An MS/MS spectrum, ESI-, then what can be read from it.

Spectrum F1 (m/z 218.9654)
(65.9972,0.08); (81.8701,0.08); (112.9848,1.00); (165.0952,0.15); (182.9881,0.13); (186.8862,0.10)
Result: Likely inorganic or metal-containing ion. Estimated probability 0.80. Retention 674 s. Collision energy 30.

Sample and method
Organism or sample type: Homo sapiens
Mass spectrometer: Thermo Q Exactive Orbitrap
Sample: material: cultured cells; strain: 5637 bladder cancer cell line; treatment: normoxia (control); method: negative mode, reversed phase; time: 24 h; chromatography: Reversed phase; Acquity UPLC HSS T3 (150 x 2.1mm,1.8um)
Data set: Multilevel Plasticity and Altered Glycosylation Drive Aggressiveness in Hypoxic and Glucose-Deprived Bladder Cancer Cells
